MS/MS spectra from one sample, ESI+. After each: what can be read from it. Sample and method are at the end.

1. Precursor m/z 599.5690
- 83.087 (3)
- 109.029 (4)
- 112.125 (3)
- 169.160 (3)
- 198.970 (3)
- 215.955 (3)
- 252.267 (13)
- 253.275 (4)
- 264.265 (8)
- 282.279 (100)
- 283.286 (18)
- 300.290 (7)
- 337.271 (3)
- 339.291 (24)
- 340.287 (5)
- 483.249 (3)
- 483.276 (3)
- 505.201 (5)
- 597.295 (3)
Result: Best ion formula, uncertain: C36H75N2O4+. Confidence 0.58. Retention 396 s.
Peak formulas, by exact mass: 109.029 C6H5O2+; 252.267 C17H34N+; 282.279 C18H36NO+; 300.290 C18H38NO2+

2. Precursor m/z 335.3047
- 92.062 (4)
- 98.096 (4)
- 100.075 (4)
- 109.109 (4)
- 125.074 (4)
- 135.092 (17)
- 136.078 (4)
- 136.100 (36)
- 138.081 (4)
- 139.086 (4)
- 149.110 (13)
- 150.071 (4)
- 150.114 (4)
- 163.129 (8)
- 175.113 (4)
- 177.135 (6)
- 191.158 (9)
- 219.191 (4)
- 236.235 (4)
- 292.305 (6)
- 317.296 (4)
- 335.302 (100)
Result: Precursor loses H2O to 317.296. Fragments with one fitting formula: 98.096 C6H12N+. Retention 466 s.

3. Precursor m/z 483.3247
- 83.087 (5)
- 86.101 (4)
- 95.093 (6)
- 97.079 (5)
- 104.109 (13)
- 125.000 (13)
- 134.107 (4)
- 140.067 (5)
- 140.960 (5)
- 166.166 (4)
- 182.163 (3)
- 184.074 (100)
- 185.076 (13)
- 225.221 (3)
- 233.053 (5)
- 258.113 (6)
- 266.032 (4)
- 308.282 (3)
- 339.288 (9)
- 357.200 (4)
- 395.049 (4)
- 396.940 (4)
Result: Fragments with one fitting formula: 104.109 C5H14NO+. Candidate ion formulas, none certain: C26H47N2O4S+, score 0.09. Retention 387 s.

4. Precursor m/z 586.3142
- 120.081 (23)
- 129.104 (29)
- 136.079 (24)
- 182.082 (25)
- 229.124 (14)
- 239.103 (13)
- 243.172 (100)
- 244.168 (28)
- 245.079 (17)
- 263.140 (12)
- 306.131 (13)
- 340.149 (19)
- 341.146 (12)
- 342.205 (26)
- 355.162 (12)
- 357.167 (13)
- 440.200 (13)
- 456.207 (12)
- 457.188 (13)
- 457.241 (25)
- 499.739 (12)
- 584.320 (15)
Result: Fragments with one fitting formula: 129.104 C6H13N2O+. Retention 211 s.

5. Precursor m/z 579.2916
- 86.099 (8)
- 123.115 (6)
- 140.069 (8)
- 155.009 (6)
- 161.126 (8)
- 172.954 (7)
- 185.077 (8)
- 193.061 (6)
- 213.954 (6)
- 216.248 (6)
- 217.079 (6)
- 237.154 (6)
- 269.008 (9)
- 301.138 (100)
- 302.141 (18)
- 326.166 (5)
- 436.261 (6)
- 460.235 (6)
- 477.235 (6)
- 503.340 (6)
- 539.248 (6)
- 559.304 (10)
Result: Best ion formula, uncertain: C32H44NaO8+. A better scan would help confirm this. Confidence 0.84. Retention 441 s.
Peak formulas, by exact mass: 185.077 C7H14NaO4+; 193.061 C12H10NaO+; 301.138 C16H22NaO4+

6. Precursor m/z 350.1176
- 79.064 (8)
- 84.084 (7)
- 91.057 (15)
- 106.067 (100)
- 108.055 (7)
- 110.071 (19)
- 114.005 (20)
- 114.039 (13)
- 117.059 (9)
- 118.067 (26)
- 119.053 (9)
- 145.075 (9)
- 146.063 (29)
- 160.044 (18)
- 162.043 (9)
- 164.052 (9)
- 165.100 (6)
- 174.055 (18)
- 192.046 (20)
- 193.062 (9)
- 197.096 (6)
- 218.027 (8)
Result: Likely Ampicillin, CC1(C)SC2C(NC(=O)C(N)c3ccccc3)C(=O)N2C1C(=O)O or a close isomer (C16H19N3O4S, [M+H]+). Likely class: Lactams. Confidence 0.78. Retention 187 s.
Possible structures for C16H19N3O4S [M+H]+ (probability): 0.78 Ampicillin, CC1(C)SC2C(NC(=O)C(N)c3ccccc3)C(=O)N2C1C(=O)O; 0.07 CC1(C)SC(=O)C(NC(=O)C(N)c2ccccc2)=CNC1C(=O)O; 0.03 CC1(C(=O)O)CSC2C(NC(=O)C(N)c3ccccc3)C(=O)N2C1; 0.12 none of these
Peak formulas, by exact mass: 91.057 C4H11S+; 106.067 C7H8N+; 108.055 C5H6N3+; 110.071 C5H8N3+; 118.067 C8H8N+; 119.053 C5H11OS+; 145.075 C9H9N2+; 146.063 C6H12NOS+; 160.044 C6H10NO2S+ (C10H10N2O2 lost); 164.052 C9H10NS+ (C7H10N2O4 lost); 174.055 C10H8NO2+ (C6H12N2O2S lost); 218.027 C11H8NO2S+ (C5H12N2O2 lost)

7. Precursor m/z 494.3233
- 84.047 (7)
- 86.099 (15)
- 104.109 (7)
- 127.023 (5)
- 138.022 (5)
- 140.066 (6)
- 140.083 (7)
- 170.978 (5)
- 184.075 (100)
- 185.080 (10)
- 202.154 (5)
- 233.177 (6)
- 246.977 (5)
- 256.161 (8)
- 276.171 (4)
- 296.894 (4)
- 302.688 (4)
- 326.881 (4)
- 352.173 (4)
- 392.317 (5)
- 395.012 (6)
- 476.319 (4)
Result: Tentatively the lipid LPC 16:1 (C24H48NO7P, [M+H]+). Confidence 0.51. Retention 374 s.
Peak formulas, by exact mass: 233.177 C12H25O4+; 392.317 C24H42NO3+ (H7O4P lost); 476.319 C24H47NO6P+ (H2O lost)

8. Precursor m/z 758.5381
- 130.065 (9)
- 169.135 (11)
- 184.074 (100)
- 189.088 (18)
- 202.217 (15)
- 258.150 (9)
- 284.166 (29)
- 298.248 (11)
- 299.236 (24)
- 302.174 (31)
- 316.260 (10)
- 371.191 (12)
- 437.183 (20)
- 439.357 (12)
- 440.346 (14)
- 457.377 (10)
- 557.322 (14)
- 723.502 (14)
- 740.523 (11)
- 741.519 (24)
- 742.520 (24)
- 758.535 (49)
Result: Precursor loses NH3 to 741.519, H2O + NH3 to 723.502. Retention 363 s.

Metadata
Source: Homo sapiens
Mass spectrometer: maXis
Sample metadata: method: Bruker maXis Impact II, C18 reversed-phase LC-MS/MS; extract: ethyl acetate and methanol; clinical group: cystic fibrosis; material: sputum
Project: Longitudinal CF Sputum Samples
Keywords: Cystic Fibrosis
